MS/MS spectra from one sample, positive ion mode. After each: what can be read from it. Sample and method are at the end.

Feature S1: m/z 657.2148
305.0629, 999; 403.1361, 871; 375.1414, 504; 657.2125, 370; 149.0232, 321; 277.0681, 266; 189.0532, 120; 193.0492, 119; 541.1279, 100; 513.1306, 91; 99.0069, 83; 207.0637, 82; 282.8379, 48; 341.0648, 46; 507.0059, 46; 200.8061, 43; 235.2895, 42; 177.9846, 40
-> Ion C31H38NaO14+, likely [M+Na]+ of C31H38O14; structure open. Retention time: 985 s.
Peak assignments: m/z 99.0069 C4H3O3+; m/z 149.0232 C8H5O3+; m/z 189.0532 C11H9O3+; m/z 193.0492 C10H9O4+; m/z 207.0637 C11H11O4+; m/z 277.0681 C12H14NaO6+; m/z 305.0629 C13H14NaO7+; m/z 341.0648 C18H13O7+; m/z 375.1414 C18H24NaO7+; m/z 403.1361 C19H24NaO8+; m/z 657.2125 C31H38NaO14+ (precursor)

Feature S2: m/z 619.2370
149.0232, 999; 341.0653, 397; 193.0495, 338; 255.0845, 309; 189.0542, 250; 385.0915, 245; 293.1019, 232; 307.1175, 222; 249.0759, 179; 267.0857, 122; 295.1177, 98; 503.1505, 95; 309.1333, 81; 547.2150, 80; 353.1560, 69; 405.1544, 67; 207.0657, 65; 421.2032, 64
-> Ion formula probably C31H39O13+. This ion alone may not settle the call. Retention time: 985 s.
Peak assignments: m/z 149.0232 C8H5O3+; m/z 189.0542 C11H9O3+; m/z 193.0495 C10H9O4+; m/z 249.0759 C13H13O5+; m/z 267.0857 C13H15O6+; m/z 293.1019 C15H17O6+; m/z 307.1175 C16H19O6+; m/z 341.0653 C18H13O7+; m/z 385.0915 C20H17O8+; m/z 405.1544 C21H25O8+; m/z 547.2150 C28H35O11+ (loss of C3H4O2)

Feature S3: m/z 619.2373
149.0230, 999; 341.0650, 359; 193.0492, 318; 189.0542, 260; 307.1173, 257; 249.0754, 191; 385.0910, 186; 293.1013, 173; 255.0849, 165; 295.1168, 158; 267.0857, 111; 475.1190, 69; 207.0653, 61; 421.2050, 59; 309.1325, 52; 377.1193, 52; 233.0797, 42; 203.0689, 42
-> Ion formula probably C31H39O13+. This ion alone may not settle the call. Retention time: 987 s.
Peak assignments: m/z 149.0230 C8H5O3+; m/z 189.0542 C11H9O3+; m/z 193.0492 C10H9O4+; m/z 203.0689 C12H11O3+; m/z 207.0653 C11H11O4+; m/z 233.0797 C13H13O4+; m/z 249.0754 C13H13O5+; m/z 255.0849 C12H15O6+; m/z 267.0857 C13H15O6+; m/z 293.1013 C15H17O6+; m/z 295.1168 C15H19O6+; m/z 307.1173 C16H19O6+; m/z 309.1325 C16H21O6+; m/z 341.0650 C18H13O7+; m/z 385.0910 C20H17O8+; m/z 421.2050 C19H33O10+

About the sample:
Source given for the study: environmental samples
Instrument: Q Exactive
Preparation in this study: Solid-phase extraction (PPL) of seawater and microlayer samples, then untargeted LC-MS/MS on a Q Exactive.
Run details: material: dissolved organic matter; extract: solid-phase extraction (PPL); setting: seaspray mesocosm
Title: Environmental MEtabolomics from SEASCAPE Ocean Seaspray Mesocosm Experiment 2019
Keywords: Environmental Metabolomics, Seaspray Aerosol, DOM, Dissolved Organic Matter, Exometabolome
